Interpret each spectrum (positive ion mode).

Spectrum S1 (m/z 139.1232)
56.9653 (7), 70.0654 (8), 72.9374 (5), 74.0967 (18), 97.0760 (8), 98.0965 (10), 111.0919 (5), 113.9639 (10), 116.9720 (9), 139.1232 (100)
Ion formula probably C8H15N2+. Possibly formed in the source. (p = 0.82). Observed at 292 s.
Annotated peaks: 70.0654 C4H8N+ loss of C4H7N; 74.0967 C4H12N+ loss of C4H3N; 97.0760 C5H9N2+ loss of C3H6; 98.0965 C6H12N+ loss of C2H3N; 111.0919 C6H11N2+ loss of C2H4; 139.1232 C8H15N2+ (precursor)

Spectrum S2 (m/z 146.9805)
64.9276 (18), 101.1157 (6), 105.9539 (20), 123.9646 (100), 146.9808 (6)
Likely inorganic or metal-containing ion. (p = 0.80). Observed at 294 s.

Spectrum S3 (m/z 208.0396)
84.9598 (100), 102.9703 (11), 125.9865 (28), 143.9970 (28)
Reads as calcium adduct ion (CaC7H10N3O2+). (p = 0.80). Observed at 296 s.

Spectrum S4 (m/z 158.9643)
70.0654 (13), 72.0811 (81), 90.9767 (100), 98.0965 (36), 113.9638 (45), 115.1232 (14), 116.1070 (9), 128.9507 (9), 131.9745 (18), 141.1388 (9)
Likely inorganic or metal-containing ion. A better scan would help confirm this. (p = 0.78). Observed at 297 s.

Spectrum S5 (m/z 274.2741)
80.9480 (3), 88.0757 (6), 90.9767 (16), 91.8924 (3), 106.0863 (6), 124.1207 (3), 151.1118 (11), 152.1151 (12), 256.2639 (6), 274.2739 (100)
Ion formula probably C16H36NO2+. Observed at 297 s.

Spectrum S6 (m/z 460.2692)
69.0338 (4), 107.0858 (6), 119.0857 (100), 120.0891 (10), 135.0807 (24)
Ion formula probably C26H38NO6+. A better scan would help confirm this. (p = 0.88). Observed at 299 s.
Annotated peaks: 69.0338 C4H5O+; 107.0858 C8H11+; 119.0857 C9H11+; 135.0807 C9H11O+

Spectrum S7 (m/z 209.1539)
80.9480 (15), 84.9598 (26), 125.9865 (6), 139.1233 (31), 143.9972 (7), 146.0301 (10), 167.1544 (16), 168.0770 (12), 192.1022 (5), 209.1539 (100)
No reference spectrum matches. No formula scored well. By mass alone: 167.1544 C10H19N2+, 139.1233 C8H15N2+. Observed at 301 s.

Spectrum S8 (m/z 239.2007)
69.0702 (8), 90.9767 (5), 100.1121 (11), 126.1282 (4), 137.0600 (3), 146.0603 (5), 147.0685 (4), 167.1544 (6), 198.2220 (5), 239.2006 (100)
Ion formula probably C15H27O2+. A better scan would help confirm this. Observed at 301 s.

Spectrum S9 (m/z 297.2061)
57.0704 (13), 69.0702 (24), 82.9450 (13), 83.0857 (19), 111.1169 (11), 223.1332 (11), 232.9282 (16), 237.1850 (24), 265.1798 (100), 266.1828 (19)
Ion formula probably C17H29O4+. (p = 0.80). Observed at 303 s.
Annotated peaks: 57.0704 C4H9+; 69.0702 C5H9+; 83.0857 C6H11+; 111.1169 C8H15+ loss of C9H14O4; 223.1332 C13H19O3+ loss of C4H10O; 237.1850 C15H25O2+ loss of C2H4O2; 265.1798 C16H25O3+ loss of CH4O

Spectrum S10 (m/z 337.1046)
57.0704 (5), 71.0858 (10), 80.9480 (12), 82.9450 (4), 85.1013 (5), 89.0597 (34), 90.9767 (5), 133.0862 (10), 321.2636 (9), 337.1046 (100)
Ion formula probably C18H18NaO5+. Another ion of the same compound would help confirm this. (p = 0.81). Observed at 303 s.
Annotated peaks: 57.0704 C4H9+; 71.0858 C5H11+; 85.1013 C6H13+; 337.1046 C18H18NaO5+ (precursor)

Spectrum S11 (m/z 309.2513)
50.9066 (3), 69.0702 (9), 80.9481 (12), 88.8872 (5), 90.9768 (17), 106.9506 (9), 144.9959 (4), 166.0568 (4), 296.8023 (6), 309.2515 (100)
Ion formula probably C16H34N2NaO2+. Another ion of the same compound would help confirm this. Observed at 306 s.

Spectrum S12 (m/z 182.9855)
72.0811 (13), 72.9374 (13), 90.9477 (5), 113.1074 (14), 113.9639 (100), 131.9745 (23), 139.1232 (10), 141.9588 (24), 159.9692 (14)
Likely inorganic or metal-containing ion. (p = 0.80). Observed at 308 s.

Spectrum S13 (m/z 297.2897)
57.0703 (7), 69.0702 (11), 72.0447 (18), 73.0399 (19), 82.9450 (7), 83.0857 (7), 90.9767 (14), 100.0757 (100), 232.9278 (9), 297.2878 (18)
[M+H]+ of C18H36N2O; a weak lead is [(Z)-heptadec-8-enyl]urea, CCCCCCCCC=CCCCCCCCNC(N)=O or something close to it. (p = 0.57). Observed at 312 s.
Ranked candidates for C18H36N2O [M+H]+: [(Z)-heptadec-8-enyl]urea, CCCCCCCCC=CCCCCCCCNC(N)=O: 0.57; something else: 0.43
Annotated peaks: 57.0703 C4H9+; 69.0702 C5H9+; 72.0447 C3H6NO+; 73.0399 C2H5N2O+; 83.0857 C6H11+; 100.0757 C5H10NO+ loss of C13H27N; 297.2878 C18H37N2O+ (precursor)

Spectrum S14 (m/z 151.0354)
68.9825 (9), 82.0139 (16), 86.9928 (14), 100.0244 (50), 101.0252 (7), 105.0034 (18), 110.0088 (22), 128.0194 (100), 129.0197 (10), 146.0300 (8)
Reads as magnesium adduct ion (MgC5H7N2O2+). (p = 0.79). Observed at 313 s.

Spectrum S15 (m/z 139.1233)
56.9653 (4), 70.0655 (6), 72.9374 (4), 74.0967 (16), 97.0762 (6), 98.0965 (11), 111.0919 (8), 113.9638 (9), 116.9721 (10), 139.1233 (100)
Ion formula probably C8H15N2+. A better scan would help confirm this. (p = 0.83). Observed at 314 s.
Annotated peaks: 70.0655 C4H8N+ loss of C4H7N; 74.0967 C4H12N+ loss of C4H3N; 97.0762 C5H9N2+ loss of C3H6; 98.0965 C6H12N+ loss of C2H3N; 111.0919 C6H11N2+ loss of C2H4; 139.1233 C8H15N2+ (precursor)

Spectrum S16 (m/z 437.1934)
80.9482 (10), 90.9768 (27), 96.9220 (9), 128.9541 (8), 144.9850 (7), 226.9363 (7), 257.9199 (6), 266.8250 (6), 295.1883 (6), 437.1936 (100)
Ion formula probably C24H30NaO6+. A better scan would help confirm this. Observed at 314 s.

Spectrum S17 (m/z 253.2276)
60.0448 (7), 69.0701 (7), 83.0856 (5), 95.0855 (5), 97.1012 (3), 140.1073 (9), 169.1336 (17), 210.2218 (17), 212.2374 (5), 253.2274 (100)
Ion formula probably C15H29N2O+. (p = 0.81). Observed at 315 s.
Annotated peaks: 60.0448 C2H6NO+ loss of C13H23N; 69.0701 C5H9+ loss of C10H20N2O; 83.0856 C6H11+ loss of C9H18N2O; 95.0855 C7H11+ loss of C8H18N2O; 97.1012 C7H13+ loss of C8H16N2O; 140.1073 C8H14NO+ loss of C7H15N; 169.1336 C9H17N2O+ loss of C6H12; 210.2218 C14H28N+ loss of HNCO; 253.2274 C15H29N2O+ (precursor)

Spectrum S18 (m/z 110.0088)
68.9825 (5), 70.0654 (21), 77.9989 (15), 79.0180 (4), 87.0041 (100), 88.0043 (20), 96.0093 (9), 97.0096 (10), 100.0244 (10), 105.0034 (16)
Reads as magnesium adduct ion (MgC3H4NO2+). (p = 0.94). Observed at 316 s.

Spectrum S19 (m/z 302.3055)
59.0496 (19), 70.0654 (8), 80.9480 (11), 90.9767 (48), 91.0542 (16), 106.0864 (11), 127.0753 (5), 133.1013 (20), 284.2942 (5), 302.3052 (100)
Ion C18H40NO2+, likely [M+H]+ of C18H39NO2; structure open. Observed at 318 s.

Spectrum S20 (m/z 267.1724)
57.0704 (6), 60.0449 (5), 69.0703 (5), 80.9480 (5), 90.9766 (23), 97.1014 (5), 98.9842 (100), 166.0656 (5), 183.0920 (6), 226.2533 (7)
Tentatively Tributyl phosphate, CCCCOP(=O)(OCCCC)OCCCC (C12H27O4P, [M+H]+). Class: Organic phosphoric acids and derivatives. (p = 0.61). Observed at 318 s.
Ranked candidates for C12H27O4P [M+H]+: Tributyl phosphate, CCCCOP(=O)(OCCCC)OCCCC: 0.61; Triisobutyl phosphate, CC(C)COP(=O)(OCC(C)C)OCC(C)C: 0.06; something else: 0.33
Annotated peaks: 57.0704 C4H9+; 69.0703 C5H9+ loss of C7H19O4P; 97.1014 C7H13+ loss of C5H15O4P; 98.9842 H4O4P+ loss of C12H24

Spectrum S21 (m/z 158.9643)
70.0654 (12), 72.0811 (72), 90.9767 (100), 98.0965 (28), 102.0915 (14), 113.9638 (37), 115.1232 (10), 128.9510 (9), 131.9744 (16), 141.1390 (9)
Likely inorganic or metal-containing ion. A better scan would help confirm this. (p = 0.78). Observed at 318 s.

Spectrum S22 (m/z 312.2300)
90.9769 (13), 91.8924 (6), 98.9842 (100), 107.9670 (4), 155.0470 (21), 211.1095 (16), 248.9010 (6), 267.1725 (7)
Ion formula probably C16H35KNO2+. Another ion of the same compound would help confirm this. (p = 0.86). Observed at 320 s.
Annotated peaks: 98.9842 C2H4KO2+; 155.0470 C6H12KO2+ loss of C10H23N; 211.1095 C10H20KO2+ loss of C6H15N; 267.1725 C14H28KO2+ loss of C2H7N

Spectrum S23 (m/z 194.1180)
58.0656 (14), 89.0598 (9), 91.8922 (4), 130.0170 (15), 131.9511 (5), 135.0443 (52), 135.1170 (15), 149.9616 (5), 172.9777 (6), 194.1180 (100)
Ion formula probably C11H16NO2+. (p = 0.62). Observed at 322 s.
Ranked candidates: (3-carboxyphenyl)methyl-trimethylazanium, C[N+](C)(C)Cc1cccc(C(=O)O)c1 as [M]+: 0.34; (4-carboxyphenyl)methyl-trimethylazanium, C[N+](C)(C)Cc1ccc(C(=O)O)cc1 as [M]+: 0.12; 1,3-Benzodioxolylbutanamine, CCC(N)Cc1ccc2c(c1)OCO2 as [M+H]+: 0.05; something else: 0.49
Annotated peaks: 58.0656 C3H8N+ loss of C8H8O2; 135.0443 C8H7O2+ loss of C3H9N; 135.1170 C10H15+ loss of CHNO2; 194.1180 C11H16NO2+ (precursor)

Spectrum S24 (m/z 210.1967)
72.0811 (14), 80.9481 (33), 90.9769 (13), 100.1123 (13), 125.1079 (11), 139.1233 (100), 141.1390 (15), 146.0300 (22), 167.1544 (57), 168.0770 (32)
Ion formula probably C12H24N3+. (p = 0.58). Observed at 324 s.
Annotated peaks: 72.0811 C4H10N+ loss of C8H14N2; 100.1123 C6H14N+ loss of C6H10N2; 125.1079 C7H13N2+ loss of C5H11N; 139.1233 C8H15N2+ loss of C4H9N; 141.1390 C8H17N2+ loss of C4H7N; 167.1544 C10H19N2+ loss of C2H5N

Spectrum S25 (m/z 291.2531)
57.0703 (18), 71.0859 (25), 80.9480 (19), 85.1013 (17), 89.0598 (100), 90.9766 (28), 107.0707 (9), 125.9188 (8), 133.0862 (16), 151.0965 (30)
Likely 2-[2-(2-decoxyethoxy)ethoxy]ethanol, CCCCCCCCCCOCCOCCOCCO or a close isomer (C16H34O4, [M+H]+). (p = 0.72). Observed at 324 s.
Ranked candidates for C16H34O4 [M+H]+: 2-[2-(2-decoxyethoxy)ethoxy]ethanol, CCCCCCCCCCOCCOCCOCCO: 0.72; something else: 0.28
Annotated peaks: 57.0703 C4H9+; 71.0859 C5H11+; 85.1013 C6H13+; 107.0707 C4H11O3+ loss of C12H24O; 151.0965 C6H15O4+ loss of C10H20

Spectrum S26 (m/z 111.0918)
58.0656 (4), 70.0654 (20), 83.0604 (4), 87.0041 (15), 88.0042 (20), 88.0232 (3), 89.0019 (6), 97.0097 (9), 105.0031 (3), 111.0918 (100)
Composition C6H11N2+; not identified further. A better scan would help confirm this. Observed at 327 s.

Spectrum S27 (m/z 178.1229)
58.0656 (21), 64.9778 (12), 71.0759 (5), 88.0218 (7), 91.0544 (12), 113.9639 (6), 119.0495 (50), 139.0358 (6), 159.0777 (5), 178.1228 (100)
Ion C11H16NO+, likely [M+H]+ of C11H15NO; structure open. A better scan would help confirm this. (p = 0.86). Observed at 328 s.
Annotated peaks: 58.0656 C3H8N+ loss of C8H8O; 91.0544 C7H7+ loss of C4H9NO; 119.0495 C8H7O+ loss of C3H9N; 178.1228 C11H16NO+ (precursor)

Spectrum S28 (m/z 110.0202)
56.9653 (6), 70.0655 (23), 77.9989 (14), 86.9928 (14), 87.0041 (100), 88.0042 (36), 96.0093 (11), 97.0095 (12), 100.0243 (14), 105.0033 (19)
Reads as magnesium adduct ion (MgC2H4N3O+). (p = 0.91). Observed at 329 s.

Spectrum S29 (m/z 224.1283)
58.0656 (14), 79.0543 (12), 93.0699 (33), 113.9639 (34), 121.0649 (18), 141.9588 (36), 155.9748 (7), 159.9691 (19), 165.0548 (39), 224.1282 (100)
Composition C12H18NO3+; not identified further. Observed at 330 s.

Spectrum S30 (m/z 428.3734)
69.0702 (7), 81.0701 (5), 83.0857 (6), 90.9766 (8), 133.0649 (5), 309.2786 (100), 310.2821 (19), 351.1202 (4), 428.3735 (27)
Composition C25H50NO4+; not identified further. A better scan would help confirm this. (p = 0.97). Observed at 332 s.
Ranked candidates for C25H50NO4 [M]+: CCCCCCCCC=CCCCCCCCC(=O)OCC[N+](C)(CCO)CCO: 0.22; CCCCCCCCCCCCCCCC(CC(=O)OCC[N+](C)(C)C)OC(C)=O (in silico): 0.04; something else: 0.74
Annotated peaks: 69.0702 C5H9+; 81.0701 C6H9+; 83.0857 C6H11+; 133.0649 C9H9O+; 309.2786 C20H37O2+ loss of C5H13NO2; 428.3735 C25H50NO4+ (precursor)

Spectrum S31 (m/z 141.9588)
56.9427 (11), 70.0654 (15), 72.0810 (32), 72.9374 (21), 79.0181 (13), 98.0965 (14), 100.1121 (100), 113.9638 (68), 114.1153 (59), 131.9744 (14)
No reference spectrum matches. No formula scored well. Mass differences fit CO to 113.9638. Observed at 333 s.

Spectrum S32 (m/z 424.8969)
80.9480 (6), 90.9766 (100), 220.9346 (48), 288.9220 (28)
Likely inorganic or metal-containing ion. A better scan would help confirm this. (p = 0.78). Observed at 333 s.

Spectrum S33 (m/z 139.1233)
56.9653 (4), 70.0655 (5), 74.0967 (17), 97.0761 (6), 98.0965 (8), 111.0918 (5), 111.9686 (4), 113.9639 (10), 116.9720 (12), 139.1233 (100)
Ion formula probably C8H15N2+. A better scan would help confirm this. Observed at 335 s.

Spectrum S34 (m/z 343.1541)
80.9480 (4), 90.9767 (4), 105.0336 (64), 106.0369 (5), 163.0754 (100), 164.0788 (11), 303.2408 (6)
Likely Di(propylene glycol) dibenzoate, CC(COCC(C)OC(=O)c1ccccc1)OC(=O)c1ccccc1 or a close isomer (C20H22O5, [M+H]+). Class: Benzene and substituted derivatives. A better scan would help confirm this. (p = 0.83). Observed at 337 s.
Ranked candidates for C20H22O5 [M+H]+: Di(propylene glycol) dibenzoate, CC(COCC(C)OC(=O)c1ccccc1)OC(=O)c1ccccc1: 0.26; 2-(2-benzoyloxypropoxy)propyl benzoate, CC(COC(=O)c1ccccc1)OCC(C)OC(=O)c1ccccc1: 0.17; 3-(3-benzoyloxypropoxy)propyl benzoate, O=C(OCCCOCCCOC(=O)c1ccccc1)c1ccccc1: 0.06; 2-(1-benzoyloxypropan-2-yloxy)propyl benzoate, CC(COC(=O)c1ccccc1)OC(C)COC(=O)c1ccccc1: 0.03; something else: 0.48
Annotated peaks: 105.0336 C7H5O+; 163.0754 C10H11O2+ loss of C10H12O3

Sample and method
Organism or sample type: Homo sapiens
MS platform: Q Exactive
Material: serum
Data set: U19 T1000 Serum Untargeted Metabolomics
Tags: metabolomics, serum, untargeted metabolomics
